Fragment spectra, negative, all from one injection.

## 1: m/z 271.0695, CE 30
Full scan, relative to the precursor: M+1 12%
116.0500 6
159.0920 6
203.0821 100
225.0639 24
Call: Tentative composition C12H12N2NaO4-. Another ion of the same compound would help confirm this. Observed at 186 s.

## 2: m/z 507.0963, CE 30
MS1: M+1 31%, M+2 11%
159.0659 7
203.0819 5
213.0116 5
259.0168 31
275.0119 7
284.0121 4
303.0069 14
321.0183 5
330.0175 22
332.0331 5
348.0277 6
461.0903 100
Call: Precursor loses CH2O2 to 461.0903. By mass alone: 159.0659 C7H11O4-. Observed at 186 s.

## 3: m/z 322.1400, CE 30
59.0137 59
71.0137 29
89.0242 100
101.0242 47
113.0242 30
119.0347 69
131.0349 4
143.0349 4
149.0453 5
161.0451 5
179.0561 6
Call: Tentatively Gly-Phe-Thr, CC(O)C(NC(=O)C(Cc1ccccc1)NC(=O)CN)C(=O)O or a related isomer (C15H21N3O5, [M-H]-). This scan alone may not settle the call. Observed at 186 s.
Structure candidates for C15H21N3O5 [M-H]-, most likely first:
- 0.34 Gly-Phe-Thr, CC(O)C(NC(=O)C(Cc1ccccc1)NC(=O)CN)C(=O)O
- 0.66 something else

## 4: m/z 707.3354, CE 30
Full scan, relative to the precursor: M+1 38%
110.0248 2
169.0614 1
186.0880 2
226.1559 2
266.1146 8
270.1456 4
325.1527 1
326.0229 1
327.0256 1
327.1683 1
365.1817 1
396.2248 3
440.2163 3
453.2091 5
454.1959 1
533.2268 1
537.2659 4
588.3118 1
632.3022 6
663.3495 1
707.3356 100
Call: Precursor loses C2H5NO2 to 632.3022. By mass alone: 169.0614 C7H9N2O3-, 110.0248 C5H4NO2-. Observed at 186 s.

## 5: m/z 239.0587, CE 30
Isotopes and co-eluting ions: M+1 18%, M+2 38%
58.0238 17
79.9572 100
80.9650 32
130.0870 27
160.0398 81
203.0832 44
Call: Ion formula C11H12ClN2O2-; adduct and structure open. Another ion of the same compound would help confirm this. Observed at 186 s.

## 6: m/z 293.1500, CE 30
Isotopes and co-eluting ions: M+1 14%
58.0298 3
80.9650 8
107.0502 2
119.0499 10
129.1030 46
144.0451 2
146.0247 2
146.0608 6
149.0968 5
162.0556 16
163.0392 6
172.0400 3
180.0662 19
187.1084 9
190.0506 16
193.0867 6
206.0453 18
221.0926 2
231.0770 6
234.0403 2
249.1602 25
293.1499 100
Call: Tentatively H-Tyr-Leu-OH, CC(C)CC(NC(=O)C(N)Cc1ccc(O)cc1)C(=O)O or a related isomer (C15H22N2O4, [M-H]-). Likely class: Carboxylic acids and derivatives. This scan alone may not settle the call. Observed at 187 s.
Structure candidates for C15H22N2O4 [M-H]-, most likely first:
- 0.11 H-Tyr-Ile-OH, CCC(C)C(NC(=O)C(N)Cc1ccc(O)cc1)C(=O)O
- 0.10 H-Tyr-Leu-OH, CC(C)CC(NC(=O)C(N)Cc1ccc(O)cc1)C(=O)O
- 0.03 CC(C)(C)N(CC(=O)O)C(=O)C(N)Cc1ccc(O)cc1
- 0.76 something else

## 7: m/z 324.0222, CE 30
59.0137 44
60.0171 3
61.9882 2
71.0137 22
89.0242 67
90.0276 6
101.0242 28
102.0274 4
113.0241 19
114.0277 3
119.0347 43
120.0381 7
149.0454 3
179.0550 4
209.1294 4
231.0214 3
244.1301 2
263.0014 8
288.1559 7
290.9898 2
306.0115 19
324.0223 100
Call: Tentatively Urothion, CSc1c(C(O)CO)sc2nc3nc(N)[nH]c(=O)c3nc12 (C11H11N5O3S2, [M-H]-). This scan alone may not settle the call. The spectrum may be mixed. Observed at 188 s.
Structure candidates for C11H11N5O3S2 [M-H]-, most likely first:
- 0.66 Urothion, CSc1c(C(O)CO)sc2nc3nc(N)[nH]c(=O)c3nc12
- 0.34 something else

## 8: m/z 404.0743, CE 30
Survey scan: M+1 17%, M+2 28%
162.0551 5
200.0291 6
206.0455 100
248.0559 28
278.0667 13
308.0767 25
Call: Assigned ions: 308.0767 C14H14NO7-, 278.0667 C13H12NO6-, 248.0559 C12H10NO5-, 206.0455 C10H8NO4-. Likely formula C16H19NO9 ([M+Cl]-, ion C16H19ClNO9-). Observed at 188 s.

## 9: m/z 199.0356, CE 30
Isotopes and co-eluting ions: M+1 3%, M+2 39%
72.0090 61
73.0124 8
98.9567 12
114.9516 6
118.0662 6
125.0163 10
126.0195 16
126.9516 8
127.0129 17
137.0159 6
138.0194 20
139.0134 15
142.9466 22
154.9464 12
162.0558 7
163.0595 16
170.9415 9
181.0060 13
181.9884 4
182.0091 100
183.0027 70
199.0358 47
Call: Ion formula C9H9ClNO2-; adduct and structure open. What was isolated is the M+1 isotope of that ion. Observed at 188 s.

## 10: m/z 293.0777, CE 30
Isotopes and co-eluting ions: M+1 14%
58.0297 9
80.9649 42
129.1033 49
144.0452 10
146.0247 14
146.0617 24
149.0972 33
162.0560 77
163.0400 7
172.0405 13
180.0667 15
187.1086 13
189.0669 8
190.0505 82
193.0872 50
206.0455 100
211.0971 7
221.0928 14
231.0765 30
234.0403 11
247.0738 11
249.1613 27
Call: Tentative formulas, best first: C13H13N2O6-, score 0.68. Assuming C13H13N2O6-: peaks explained: 206.0455 C10H8NO4-, 190.0505 C10H8NO3-, 162.0560 C9H8NO2-. Observed at 188 s.

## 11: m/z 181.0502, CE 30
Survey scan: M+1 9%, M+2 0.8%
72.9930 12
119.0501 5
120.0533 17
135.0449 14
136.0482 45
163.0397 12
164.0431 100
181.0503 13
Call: Ion formula C9H9O4-; adduct and structure open. This scan alone may not settle the call. Much of the strong signal is not assigned to this ion. Observed at 188 s.

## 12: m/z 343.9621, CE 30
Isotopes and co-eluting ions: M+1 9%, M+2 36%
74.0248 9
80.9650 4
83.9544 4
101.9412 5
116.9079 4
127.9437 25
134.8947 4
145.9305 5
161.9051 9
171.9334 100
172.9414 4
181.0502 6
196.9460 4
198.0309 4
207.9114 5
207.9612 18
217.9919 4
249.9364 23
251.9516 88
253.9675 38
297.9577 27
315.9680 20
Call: Likely inorganic or metal-containing ion. Observed at 188 s.

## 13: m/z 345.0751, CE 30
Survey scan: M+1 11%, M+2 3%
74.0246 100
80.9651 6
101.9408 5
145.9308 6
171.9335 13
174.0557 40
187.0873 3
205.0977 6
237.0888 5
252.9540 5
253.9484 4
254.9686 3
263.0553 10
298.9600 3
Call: Tentative formulas, best first: C13H17N2O7S-, score 0.77. The first would be C13H18N2O7S as [M-H]-. Assuming C13H17N2O7S-: main product ions: 263.0553 C13H11O6-, 205.0977 C11H13N2O2-, 174.0557 C10H8NO2-, 80.9651 HO3S-, 74.0246 C2H4NO2-. Observed at 189 s.

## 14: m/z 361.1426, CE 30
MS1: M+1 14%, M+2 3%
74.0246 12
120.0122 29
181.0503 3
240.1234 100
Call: Fragments: 240.1234 C12H18NO4-, 120.0122 C3H6NO2S-, 74.0246 C2H4NO2-. Tentative composition C15H25N2O6S-. Observed at 189 s.

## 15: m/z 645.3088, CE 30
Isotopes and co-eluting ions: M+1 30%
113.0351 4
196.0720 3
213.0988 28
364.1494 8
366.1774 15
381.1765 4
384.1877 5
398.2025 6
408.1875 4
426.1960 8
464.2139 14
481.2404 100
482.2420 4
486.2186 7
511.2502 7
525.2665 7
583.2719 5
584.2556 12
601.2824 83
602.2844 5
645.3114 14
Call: Tentative formulas, best first: C34H44F3N4O3S-, score 0.11. Observed at 189 s.

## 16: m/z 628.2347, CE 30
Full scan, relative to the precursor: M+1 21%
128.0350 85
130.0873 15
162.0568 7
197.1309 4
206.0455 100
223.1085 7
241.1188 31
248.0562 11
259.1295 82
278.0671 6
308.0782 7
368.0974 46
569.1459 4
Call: By mass alone: 130.0873 C6H12NO2-, 128.0350 C5H6NO3-. Observed at 190 s.

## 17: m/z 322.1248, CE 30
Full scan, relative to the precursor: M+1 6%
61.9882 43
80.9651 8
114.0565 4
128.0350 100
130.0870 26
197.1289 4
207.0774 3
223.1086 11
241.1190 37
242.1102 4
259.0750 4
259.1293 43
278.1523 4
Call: By mass alone: 130.0870 C6H12NO2-, 128.0350 C5H6NO3-. Observed at 190 s.

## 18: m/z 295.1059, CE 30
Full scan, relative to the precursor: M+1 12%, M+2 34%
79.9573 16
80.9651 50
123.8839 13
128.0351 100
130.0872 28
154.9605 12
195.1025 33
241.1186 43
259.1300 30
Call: [M+Cl]- of C11H20N2O5; probably gamma-Glutamylleucine, CC(C)CC(NC(=O)CCC(N)C(=O)O)C(=O)O or a near isomer. Observed at 191 s.
Structure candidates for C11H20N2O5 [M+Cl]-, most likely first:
- 0.44 gamma-Glutamylleucine, CC(C)CC(NC(=O)CCC(N)C(=O)O)C(=O)O
- 0.11 gamma-Glu-Ile, CCC(C)C(NC(=O)CCC(N)C(=O)O)C(=O)O
- 0.04 2-[[(4S)-4-amino-4-carboxybutanoyl]amino]hexanoic acid, CCCCC(NC(=O)CCC(N)C(=O)O)C(=O)O
- 0.04 Leu-Glu, CC(C)CC(N)C(=O)NC(CCC(=O)O)C(=O)O
- 0.04 Glu-Leu, CC(C)CC(NC(=O)C(N)CCC(=O)O)C(=O)O
- 0.33 something else

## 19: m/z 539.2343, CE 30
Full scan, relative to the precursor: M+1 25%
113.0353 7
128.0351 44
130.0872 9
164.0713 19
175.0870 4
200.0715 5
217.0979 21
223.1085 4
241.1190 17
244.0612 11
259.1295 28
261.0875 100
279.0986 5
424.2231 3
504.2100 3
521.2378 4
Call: Tentative formulas, best first: C24H35N4O10-, score 0.52. The first would be C24H36N4O10 as [M-H]-. Assuming C24H35N4O10-: fragment formulas: 261.0875 C13H13N2O4-, 259.1295 C11H19N2O5-, 128.0351 C5H6NO3-. Observed at 191 s.

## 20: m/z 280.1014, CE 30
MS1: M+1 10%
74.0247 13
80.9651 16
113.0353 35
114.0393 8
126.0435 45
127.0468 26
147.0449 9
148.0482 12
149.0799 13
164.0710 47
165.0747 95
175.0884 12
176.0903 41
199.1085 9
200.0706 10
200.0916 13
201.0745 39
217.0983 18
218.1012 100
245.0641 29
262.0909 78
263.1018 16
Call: Ion formula C13H15N2O5-; adduct and structure open. What was isolated is the M+1 isotope of that ion. Observed at 191 s.

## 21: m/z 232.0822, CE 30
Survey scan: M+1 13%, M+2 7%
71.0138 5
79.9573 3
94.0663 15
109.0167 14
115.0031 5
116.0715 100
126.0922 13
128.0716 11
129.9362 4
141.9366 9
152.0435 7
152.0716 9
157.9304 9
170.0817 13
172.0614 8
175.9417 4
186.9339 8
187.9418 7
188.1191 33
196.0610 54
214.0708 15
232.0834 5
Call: Fragments: 196.0610 C9H10NO4-, 116.0715 C5H10NO2-, 94.0663 C6H8N-. Likely CC(C)C(NC(=O)C(O)CC(=O)O)C(=O)O (C9H15NO6, [M-H]-). Observed at 192 s.
Structure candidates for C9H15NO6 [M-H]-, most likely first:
- 0.71 CC(C)C(NC(=O)C(O)CC(=O)O)C(=O)O
- 0.29 something else

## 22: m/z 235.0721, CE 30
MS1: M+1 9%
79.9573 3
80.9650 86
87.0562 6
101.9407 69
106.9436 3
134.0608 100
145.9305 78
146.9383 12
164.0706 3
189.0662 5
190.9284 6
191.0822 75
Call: Precursor loses CO2 to 191.0822. By mass alone: 87.0562 C3H7N2O-. Observed at 192 s.

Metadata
Organism: Mus musculus
Mass spectrometer: Thermo Orbitrap Exploris 120
Study design: Young mice were gavaged with sodium fluoride at low or high dose or with saline for 8 weeks to test how fluoride affects the intestinal barrier and gut microbiota. Ileal contents were profiled by untargeted metabolomics to link metabolite changes to barrier and cytoskeleton effects.
Treatment: sodium fluoride (gavage)
Extract: 80% methanol-water
Time: 8 weeks
Strain: C57BL/6J
Material: ileal contents
Dose: 24 mg/kg
Project: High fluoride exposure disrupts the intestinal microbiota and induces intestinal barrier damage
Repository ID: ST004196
